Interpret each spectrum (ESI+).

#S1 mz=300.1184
70.066 / 2.8%, 81.045 / 2.1%, 86.060 / 6.1% [C4H8NO+], 109.076 / 3.2%, 114.055 / 23.9% [C5H8NO2+], 127.050 / 8.8% [C5H7N2O2+], 153.066 / 4.6% [C7H9N2O2+], 155.082 / 5.9% [C7H11N2O2+], 171.040 / 9.2% [C6H7N2O4+], 181.061 / 3.8%, 199.071 / 100.0% [C8H11N2O4+], 300.119 / 41.8% [precursor]
Best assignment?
C12H18N3O6+; most likely C12H17N3O6 as [M+H]+. No structure assigned. Observed at 6.2 min.

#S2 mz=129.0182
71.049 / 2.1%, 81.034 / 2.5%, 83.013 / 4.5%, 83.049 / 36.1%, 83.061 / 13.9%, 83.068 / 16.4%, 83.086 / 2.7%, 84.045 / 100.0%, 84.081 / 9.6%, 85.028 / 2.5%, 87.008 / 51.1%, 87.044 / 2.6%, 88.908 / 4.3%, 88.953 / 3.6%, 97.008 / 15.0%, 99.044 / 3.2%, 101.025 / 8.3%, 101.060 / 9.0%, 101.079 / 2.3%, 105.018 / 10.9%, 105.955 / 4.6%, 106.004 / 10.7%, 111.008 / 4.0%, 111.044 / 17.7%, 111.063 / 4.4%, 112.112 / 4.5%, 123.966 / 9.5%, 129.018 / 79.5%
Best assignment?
Best ion formula, uncertain: C5H5O4+. Observed at 6.2 min.

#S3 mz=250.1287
85.028 / 16.5% [C4H5O2+], 88.076 / 100.0% [C4H10NO+], 97.029 / 2.4%, 109.029 / 2.3%, 127.039 / 3.9%, 136.062 / 22.2% [C5H6N5+], 186.022 / 3.1%, 250.129 / 14.4% [precursor]
What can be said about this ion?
Best ion formula, uncertain: C11H16N5O2+. A better scan would help confirm this. Observed at 6.2 min.

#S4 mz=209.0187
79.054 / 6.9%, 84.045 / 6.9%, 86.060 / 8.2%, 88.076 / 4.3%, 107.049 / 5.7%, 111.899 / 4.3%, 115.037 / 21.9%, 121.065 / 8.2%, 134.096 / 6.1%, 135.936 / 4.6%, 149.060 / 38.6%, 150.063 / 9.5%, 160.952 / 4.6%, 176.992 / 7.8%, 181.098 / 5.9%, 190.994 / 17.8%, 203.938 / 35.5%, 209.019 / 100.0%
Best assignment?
The ion is C4H11NaO6P+. A better scan would help confirm this. Observed at 6.3 min.

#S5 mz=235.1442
72.081 / 21.7% [C4H10N+], 89.107 / 18.2% [C4H13N2+], 119.049 / 15.1% [C8H7O+], 147.044 / 100.0% [C9H7O2+ coumaroyl acylium], 179.107 / 3.2%, 216.993 / 3.8%, 218.117 / 6.6% [C13H16NO2+ loss of NH3], 235.144 / 11.5% [precursor]
What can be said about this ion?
[M+H]+ of C13H18N2O2, probably Coumaroyl putrescin, NCCCCNC(=O)C=Cc1ccc(O)cc1. Observed at 6.3 min.
Candidates for C13H18N2O2 [M+H]+, with the chance of each: Coumaroyl putrescin, NCCCCNC(=O)C=Cc1ccc(O)cc1 0.75 | not listed 0.25

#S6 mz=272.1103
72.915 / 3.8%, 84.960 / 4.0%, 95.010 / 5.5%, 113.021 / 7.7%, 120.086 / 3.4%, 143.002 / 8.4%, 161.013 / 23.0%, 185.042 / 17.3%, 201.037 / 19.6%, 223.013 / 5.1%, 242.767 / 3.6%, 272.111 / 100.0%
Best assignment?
Best ion formula, uncertain: C11H15N5NaO2+. This ion alone may not settle the call. Observed at 6.3 min.

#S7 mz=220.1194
71.930 / 8.3%, 72.937 / 13.0%, 84.045 / 23.7% [C4H6NO+], 85.065 / 5.2% [C5H9O+], 89.940 / 4.6%, 90.948 / 17.1%, 105.935 / 4.0%, 107.950 / 9.3%, 108.958 / 5.6%, 109.028 / 7.1%, 123.946 / 6.2%, 125.961 / 13.6%, 132.958 / 4.7%, 136.062 / 100.0% [C5H6N5+ loss of C5H8O], 145.966 / 13.7%, 147.982 / 2.1%, 149.961 / 16.9%, 150.969 / 6.8%, 151.977 / 4.2%, 161.961 / 6.4%, 163.977 / 9.7%, 164.071 / 3.8%, 165.993 / 8.7%, 167.971 / 7.9%, 174.112 / 3.8%, 191.971 / 16.6%, 192.066 / 24.8%, 220.119 / 55.3% [precursor]
Best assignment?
Likely Zeatin, CC(=CCNc1nc[nH]c2ncnc1-2)CO or a close isomer (C10H13N5O, [M+H]+). Observed at 6.4 min.
Candidates for C10H13N5O [M+H]+, with the chance of each: Zeatin, CC(=CCNc1nc[nH]c2ncnc1-2)CO 0.36 | CC(C)CC(=O)Nc1ncnc2[nH]cnc12 (in silico) 0.05 | CC(=O)CC(C)n1cnc2c(N)ncnc21 (in silico) 0.04 | not listed 0.55

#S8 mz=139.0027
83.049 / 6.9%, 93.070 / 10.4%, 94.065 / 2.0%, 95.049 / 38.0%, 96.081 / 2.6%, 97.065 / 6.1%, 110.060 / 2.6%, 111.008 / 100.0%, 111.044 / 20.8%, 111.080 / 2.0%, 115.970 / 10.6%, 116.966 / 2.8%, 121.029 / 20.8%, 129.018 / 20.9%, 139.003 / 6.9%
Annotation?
The ion is C6H3O4+. Some main peaks are unassigned, so the spectrum may be mixed. Observed at 6.5 min.

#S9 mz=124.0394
79.055 / 0.7%, 80.050 / 7.3% [C5H6N+ loss of CO2], 81.070 / 0.9%, 82.065 / 0.9%, 96.044 / 12.9% [C5H6NO+ loss of CO], 96.081 / 2.5%, 112.039 / 5.6%, 124.039 / 100.0% [precursor]
Identity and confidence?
C6H6NO2+; most likely C6H5NO2 as [M+H]+. No structure assigned. Observed at 6.6 min.

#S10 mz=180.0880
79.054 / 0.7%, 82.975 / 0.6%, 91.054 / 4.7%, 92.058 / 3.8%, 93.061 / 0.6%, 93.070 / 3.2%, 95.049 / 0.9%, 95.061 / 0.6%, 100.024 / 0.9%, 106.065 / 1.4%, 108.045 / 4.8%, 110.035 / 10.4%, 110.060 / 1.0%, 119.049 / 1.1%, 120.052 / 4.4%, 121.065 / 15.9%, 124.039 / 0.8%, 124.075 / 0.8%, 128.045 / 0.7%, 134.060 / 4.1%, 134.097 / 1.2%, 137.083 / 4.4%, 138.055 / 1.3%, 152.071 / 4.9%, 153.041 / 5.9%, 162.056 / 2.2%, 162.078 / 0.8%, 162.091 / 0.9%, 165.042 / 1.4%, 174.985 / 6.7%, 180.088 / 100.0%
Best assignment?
C7H10N5O+; most likely C7H9N5O as [M+H]+. No structure assigned. Observed at 6.6 min.

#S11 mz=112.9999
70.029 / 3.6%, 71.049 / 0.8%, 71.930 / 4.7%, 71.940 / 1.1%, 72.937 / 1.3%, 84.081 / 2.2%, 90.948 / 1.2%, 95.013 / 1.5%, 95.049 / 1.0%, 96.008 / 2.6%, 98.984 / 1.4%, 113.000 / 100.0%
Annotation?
Formula: undetermined. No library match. Observed at 6.6 min.

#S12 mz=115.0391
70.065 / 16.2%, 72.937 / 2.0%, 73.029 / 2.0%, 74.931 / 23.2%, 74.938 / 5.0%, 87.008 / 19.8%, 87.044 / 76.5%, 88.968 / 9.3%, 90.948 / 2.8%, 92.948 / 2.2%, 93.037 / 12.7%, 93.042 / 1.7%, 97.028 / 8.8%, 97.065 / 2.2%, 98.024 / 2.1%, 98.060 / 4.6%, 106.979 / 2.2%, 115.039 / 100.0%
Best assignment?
Mass differences fit H2O to 97.028, CO to 87.044, C2H4 to 87.008. By mass alone: 87.044 C4H7O2+, 87.008 C3H3O3+. Formula: undetermined. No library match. Observed at 6.6 min.

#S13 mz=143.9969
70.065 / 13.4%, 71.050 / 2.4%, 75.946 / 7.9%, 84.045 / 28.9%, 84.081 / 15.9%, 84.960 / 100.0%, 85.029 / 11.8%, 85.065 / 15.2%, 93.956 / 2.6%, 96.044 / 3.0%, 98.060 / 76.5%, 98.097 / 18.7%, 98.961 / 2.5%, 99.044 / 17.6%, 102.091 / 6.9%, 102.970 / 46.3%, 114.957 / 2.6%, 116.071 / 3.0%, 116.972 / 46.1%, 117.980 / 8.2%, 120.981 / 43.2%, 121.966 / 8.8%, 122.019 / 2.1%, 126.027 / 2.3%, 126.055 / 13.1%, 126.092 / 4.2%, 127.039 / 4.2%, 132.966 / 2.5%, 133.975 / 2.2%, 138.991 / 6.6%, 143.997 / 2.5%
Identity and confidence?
Formula: undetermined. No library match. Observed at 6.7 min.

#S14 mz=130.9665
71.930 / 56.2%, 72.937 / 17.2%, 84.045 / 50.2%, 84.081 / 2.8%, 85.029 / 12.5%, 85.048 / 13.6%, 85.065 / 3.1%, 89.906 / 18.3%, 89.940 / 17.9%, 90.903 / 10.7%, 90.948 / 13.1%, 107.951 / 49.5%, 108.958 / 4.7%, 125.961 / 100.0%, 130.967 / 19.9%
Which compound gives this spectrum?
Likely inorganic or metal-containing ion. Observed at 6.7 min.

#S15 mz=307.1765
72.081 / 2.2%, 81.070 / 5.0% [C6H9+], 84.045 / 16.5% [C4H6NO+], 84.081 / 11.6% [C5H10N+], 84.960 / 2.2%, 95.085 / 5.5% [C7H11+], 114.103 / 15.8% [C5H12N3+], 117.034 / 8.8% [C8H5O+], 130.050 / 5.3% [C5H8NO3+], 131.129 / 8.1% [C5H15N4+], 145.029 / 37.6% [C9H5O2+], 149.060 / 2.1%, 177.055 / 100.0% [C10H9O3+ feruloyl acylium], 215.140 / 5.8% [C10H19N2O3+ loss of C5H4N2], 243.171 / 8.3%, 247.144 / 2.9%, 290.150 / 10.6% [C15H20N3O3+ loss of NH3], 307.176 / 61.5% [precursor]
Best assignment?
[M+H]+ of C15H22N4O3, probably Feruloyl agmatine, COc1cc(C=CC(=O)NCCCCNC(=N)N)ccc1O. Observed at 6.7 min.
Candidates for C15H22N4O3 [M+H]+, with the chance of each: Feruloyl agmatine, COc1cc(C=CC(=O)NCCCCNC(=N)N)ccc1O 0.76 | not listed 0.24

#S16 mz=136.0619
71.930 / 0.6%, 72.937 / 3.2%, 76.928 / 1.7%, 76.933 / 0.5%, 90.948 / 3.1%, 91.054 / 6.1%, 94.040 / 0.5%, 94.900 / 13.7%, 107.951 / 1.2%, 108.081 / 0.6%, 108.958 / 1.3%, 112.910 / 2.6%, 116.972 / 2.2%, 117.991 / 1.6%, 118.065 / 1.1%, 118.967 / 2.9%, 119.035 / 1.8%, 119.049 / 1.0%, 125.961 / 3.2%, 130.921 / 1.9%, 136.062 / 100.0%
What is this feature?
The ion is C5H6N5+. May be an in-source fragment. Observed at 6.8 min.

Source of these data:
Species: Solanum lycopersicum
MS platform: Q Exactive
This injection: extract: methanol-water (1:1); method: Scherzo column, positive ESI, Q Exactive; material: Seedling; time: 24h
Data set: Tomato Endophyte Positive Mode
Accession: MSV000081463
